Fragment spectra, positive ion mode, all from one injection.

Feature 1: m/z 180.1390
strong (>30%): 121.0657 [C8H9O+] 103.0569
medium (5-30%): 121.0273 122.0568 163.0910 146.0559 178.0857 119.0431 150.0533 164.0771
Tentative composition C11H18NO+. (p = 0.69). It comes off at 0.4 min.

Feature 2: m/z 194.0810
strong (>30%): 176.0703 [C10H10NO2+] 146.0599 [C9H8NO+]
medium (5-30%): 194.0813 [C10H12NO3+ (precursor)] 177.0738 118.0641 [C8H8N+] 117.0596 178.0520 146.0290
weak (<5%): 107.0505 147.0634 164.0718 120.0449 164.0551
Likely formula C10H11NO3 ([M+H]+, ion C10H12NO3+). (p = 0.77). It comes off at 0.6 min.
Chance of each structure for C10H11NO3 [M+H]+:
5,6,7,8-tetrahydro-[1,3]dioxolo[4,5-g]quinolin-7-ol, OC1CNc2cc3c(cc2C1)OCO3: 0.10
5,6,7,8-tetrahydro-[1,3]dioxolo[4,5-g]quinolin-6-ol, OC1CCc2cc3c(cc2N1)OCO3: 0.05
CN1CC(O)c2cc3c(cc21)OCO3 (in silico): 0.03
not listed: 0.82

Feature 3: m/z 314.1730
strong (>30%): 314.1746 [C19H24NO3+ (precursor)] 269.1182 [C17H17O3+] 107.0483 [C7H7O+]
medium (5-30%): 237.0923 [C16H13O2+] 143.0474 209.0937 299.1184 270.1225 175.0783 211.1122 [C15H15O+] 192.1013 [C11H14NO2+] 271.1334 [C17H19O3+] 121.0670 239.1066 [C16H15O2+] 254.0939 151.0770 [C9H11O2+] 193.1087 108.0555 271.1114 298.1123 160.0593 145.0607 137.0594 [C8H9O2+] 191.0846 268.1036 163.0742 [C10H11O2+] 298.0732 162.0679 176.0827 219.0678 177.0865 238.0918 300.1165 145.0349 195.0701 179.0814
[M]+ of C19H24NO3; a weak lead is Lotusine, COc1cc2c(cc1O)CC[N+](C)(C)C2Cc1ccc(O)cc1 or something close to it. (p = 0.55). It comes off at 2.4 min.

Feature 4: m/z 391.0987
strong (>30%): 149.0240 [C8H5O3+]
medium (5-30%): 145.0301 [C9H5O2+] 150.0265 177.0423 177.0571 151.0419
weak (<5%): 199.0419 167.0342 [C8H7O4+] 121.0267 148.9620 215.0359 125.0954 327.0030 166.0548 258.0633
Tentatively 3-O-Feruloylquinic acid, COc1cc(C=CC(=O)OC2CC(O)(C(=O)O)CC(O)C2O)ccc1O (C17H20O9, [M+Na]+). This scan alone may not settle the call. (p = 0.66). It comes off at 2.4 min.
Chance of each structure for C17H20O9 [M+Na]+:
3-O-Feruloylquinic acid, COc1cc(C=CC(=O)OC2CC(O)(C(=O)O)CC(O)C2O)ccc1O: 0.66
4-Feruloylquinic acid, COc1cc(C=CC(=O)OC2C(O)CC(O)(C(=O)O)CC2O)ccc1O: 0.11
COc1ccc(C=CC(=O)OC2C(O)CC(O)(C(=O)O)CC2O)cc1O: 0.03
not listed: 0.20

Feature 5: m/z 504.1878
strong (>30%): 342.1354 [C19H20NO5+] 504.1863 [C25H30NO10+ (precursor)]
medium (5-30%): 188.0722 [C11H10NO2+] 206.0844 189.0797 343.1358 241.0879 [C15H13O3+] 342.0716 324.1087 [C15H18NO7+] 344.1391 275.0583 247.0619 [C13H11O5+] 177.0497 254.0398 149.0591 [C9H9O2+]
weak (<5%): 265.0397 183.0085 189.0428 135.0382 315.0785 276.0598 271.1044 [C9H19O9+] 178.0779 190.0837 139.0428 179.0210 168.0775 325.1207 197.0280 324.9692 241.0189 378.1266
Likely formula C25H29NO10 ([M+H]+, ion C25H30NO10+). This scan alone may not settle the call. (p = 0.85). It comes off at 2.8 min.

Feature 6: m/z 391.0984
strong (>30%): 149.0231 [C8H5O3+] 177.0530 391.0958 [C17H20NaO9+ (precursor)]
medium (5-30%): 215.0527 [C7H12NaO6+] 199.0301 197.0439 145.0253 [C7H6NaO2+] 179.0684 123.0784 [C6H12NaO+] 161.0585 240.1202 229.0518 [C13H9O4+] 197.0225 328.9659 283.1079 310.0828 178.0231 389.2407 200.0326 224.0905 374.0855 216.0472 136.0476 178.0487 267.0725 [C9H15O9+] 333.0463 107.0465 [C5H8NaO+] 212.9720 225.0944 341.0651 112.1102 373.0882 [C17H18NaO8+]
[M+Na]+ of C17H20O9; a weak lead is 3-O-Feruloylquinic acid, COc1cc(C=CC(=O)OC2CC(O)(C(=O)O)CC(O)C2O)ccc1O or something close to it. (p = 0.67). It comes off at 2.8 min.
Chance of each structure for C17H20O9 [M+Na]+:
3-O-Feruloylquinic acid, COc1cc(C=CC(=O)OC2CC(O)(C(=O)O)CC(O)C2O)ccc1O: 0.38
4-Feruloylquinic acid, COc1cc(C=CC(=O)OC2C(O)CC(O)(C(=O)O)CC2O)ccc1O: 0.04
not listed: 0.58

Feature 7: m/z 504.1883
strong (>30%): 342.1327 [C19H20NO5+] 504.1888 [C25H30NO10+ (precursor)]
medium (5-30%): 188.0712 [C11H10NO2+] 343.1262 206.0762 189.0767 [C8H13O5+] 342.0589 [C17H12NO7+] 324.1274 [C12H22NO9+] 149.0593 [C9H9O2+] 344.1502 [C19H22NO5+] 275.0685 [C18H11O3+]
weak (<5%): 177.0576 311.1058 311.0665 178.0878 283.0893 175.0538 293.0953 247.0686 192.0918 135.0436 489.1293
Likely formula C25H29NO10 ([M+H]+, ion C25H30NO10+). (p = 0.88). It comes off at 2.8 min.

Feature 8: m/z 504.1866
strong (>30%): 342.1328 [C19H20NO5+] 504.1850 [C25H30NO10+ (precursor)]
medium (5-30%): 188.0702 [C11H10NO2+] 343.1335 189.0795 206.0803 [C11H12NO3+] 324.1206
weak (<5%): 190.0843 275.0771 [C11H15O8+] 311.0940 135.0475 149.0585 344.1380 293.0865 247.0662 325.1291 324.0923 178.0842
Likely formula C25H29NO10 ([M+H]+, ion C25H30NO10+). (p = 0.89). It comes off at 2.9 min.

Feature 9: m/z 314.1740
strong (>30%): 314.1732 [C19H24NO3+ (precursor)] 107.0494 [C7H7O+] 269.1145 [C17H17O3+]
medium (5-30%): 143.0511 237.0875 175.0772 [C11H11O2+] 209.0990 137.0614 [C8H9O2+] 145.0652 [C10H9O+] 271.1350 [C17H19O3+] 108.0540 121.0660 [C8H9O+] 192.1037 [C11H14NO2+] 270.1164 272.1368 209.0748 177.0897 [C11H13O2+] 144.0568 193.1089 176.0758
weak (<5%): 149.0605 [C9H9O2+] 219.0779 211.1128 [C15H15O+] 151.0734 210.0959 239.0888 238.0976 177.0540 [C10H9O3+] 205.1139 115.0538 [C9H7+] 194.0783 271.1051 207.1289 254.0919 131.0438 183.0767
[M]+ of C19H24NO3; a weak lead is Lotusine, COc1cc2c(cc1O)CC[N+](C)(C)C2Cc1ccc(O)cc1 or something close to it. (p = 0.57). It comes off at 2.9 min.

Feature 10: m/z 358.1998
strong (>30%): 358.1989 [C21H28NO4+ (precursor)] 189.0917 [C12H13O2+] 137.0580 [C8H9O2+] 313.1440 [C19H21O4+] 151.0746 [C9H11O2+] 315.0867 192.1028 [C11H14NO2+]
medium (5-30%): 174.0668 255.0605 282.1086 315.1546 206.1222 147.0449 [C9H7O2+] 158.0723 163.0718 207.1216 175.0773 [C11H11O2+] 253.1273 143.0491 [C10H7O+] 265.0804 137.0307 298.1135 253.0953 271.0794 314.1234 165.0933 159.0547 210.0640 191.1288 [C9H19O4+] 311.1310 221.0915 283.1263 343.1832 190.0876 [C11H12NO2+] 316.0851 281.1224
Tentative composition C21H28NO4+. (p = 0.84). It comes off at 2.9 min.

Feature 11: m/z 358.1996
strong (>30%): 358.1994 189.0903 [C12H13O2+] 137.0599 [C8H9O2+]
medium (5-30%): 313.1422 [C19H21O4+] 151.0744 [C9H11O2+] 192.1034 [C11H14NO2+] 315.1628 206.1157 [C12H16NO2+] 174.0696 175.0777 282.1112 282.1323 165.0908 [C10H13O2+] 207.1229 158.0753 163.0788 190.0932 298.1193 191.1081 [C12H15O2+] 314.1349 193.1041 220.1331 [C13H18NO2+] 254.0968 221.1311 [C17H17+] 356.1436
weak (<5%): 279.1104 283.1061 145.0713 122.0377 343.1714 151.0426 272.1064 315.0851 147.0482 138.0707 161.0558
Likely formula C21H28NO4 ([M]+, ion C21H28NO4+). (p = 0.88). It comes off at 3.0 min.
Chance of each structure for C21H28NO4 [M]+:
COc1ccc(CC2c3cc(OC)c(OC)cc3CC[N+]2(C)C)cc1O: 0.28
COc1cc(CC2c3cc(OC)c(OC)cc3CC[N+]2(C)C)ccc1O (in silico): 0.06
not listed: 0.66

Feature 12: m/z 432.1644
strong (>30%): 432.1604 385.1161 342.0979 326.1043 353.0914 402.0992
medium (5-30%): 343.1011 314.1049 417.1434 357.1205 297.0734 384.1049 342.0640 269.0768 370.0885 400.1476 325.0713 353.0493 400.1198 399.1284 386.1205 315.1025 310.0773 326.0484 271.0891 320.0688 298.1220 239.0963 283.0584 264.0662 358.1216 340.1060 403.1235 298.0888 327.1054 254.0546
No annotation. It comes off at 3.0 min.

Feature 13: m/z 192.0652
strong (>30%): 149.0590 [C9H9O2+] 192.0657 [C10H10NO3+ (precursor)] 174.0535 [C10H8NO2+] 119.0513 147.0436 [C9H7O2+]
medium (5-30%): 107.0497 [C7H7O+] 175.0384 [C10H7O3+] 135.0447 [C8H7O2+] 172.0415 163.0357 147.0195 134.0634 120.0542 117.0356 148.0407 [C8H6NO2+] 175.0634
weak (<5%): 107.0914 164.0725 [C9H10NO2+] 106.0683 150.0652 149.0171 190.0534 109.0649 116.0494 136.0574 105.0702
Tentatively noroxyhydrastinine, OC1=NCCc2cc3c(cc21)OCO3 (C10H9NO3, [M+H]+). (p = 0.68). It comes off at 3.0 min.
Chance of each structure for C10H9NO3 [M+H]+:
noroxyhydrastinine, OC1=NCCc2cc3c(cc21)OCO3: 0.68
3,6,7,8-tetrahydrodioxolo[3,4-g]isoquinolin-5-one, O=C1NCCc2cc3c(cc21)COO3: 0.04
not listed: 0.28

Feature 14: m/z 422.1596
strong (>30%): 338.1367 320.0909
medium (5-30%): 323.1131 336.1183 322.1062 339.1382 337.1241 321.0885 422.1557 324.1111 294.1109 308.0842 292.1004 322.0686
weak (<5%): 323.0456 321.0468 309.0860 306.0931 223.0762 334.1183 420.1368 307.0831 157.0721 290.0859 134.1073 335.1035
Candidate ion formulas, none certain: C24H24NO6+, score 0.47. It comes off at 3.3 min.

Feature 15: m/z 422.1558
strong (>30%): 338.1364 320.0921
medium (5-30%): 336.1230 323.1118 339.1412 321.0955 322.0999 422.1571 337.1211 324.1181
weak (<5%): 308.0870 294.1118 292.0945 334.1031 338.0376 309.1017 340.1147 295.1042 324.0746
Candidate ion formulas, none certain: C19H24N3O8+, score 0.20; C22H25NNaO6+, score 0.12. It comes off at 3.3 min.

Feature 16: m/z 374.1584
strong (>30%): 329.1025 [C18H17O6+] 255.0666 [C15H11O4+]
medium (5-30%): 330.1050 314.0677 256.0724 253.0902 311.1014 255.0182 193.0716 [C7H13O6+] 258.0558 315.0730 372.1190 248.0280 313.9351 331.1046 186.0979 111.9774 223.0204 137.0313 331.9597 222.0764 [C11H12NO4+] 350.1086 178.0653 [C13H8N+] 294.0368 297.0751 [C17H13O5+] 311.0712 240.0495 [C10H10NO6+]
weak (<5%): 197.0584 [C13H9O2+] 291.1645 263.0176 166.0576 167.0239
Tentative composition C20H24NO6+. (p = 0.55). It comes off at 3.4 min.

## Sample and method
Source given for the study: animalia
MS platform: maXis
Preparation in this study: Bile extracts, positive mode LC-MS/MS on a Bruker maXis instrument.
Method: positive mode LC-MS/MS, maXis
Material: bile
Dataset: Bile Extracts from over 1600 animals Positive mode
Keywords: Bile Acids, Animals, Bile Salts
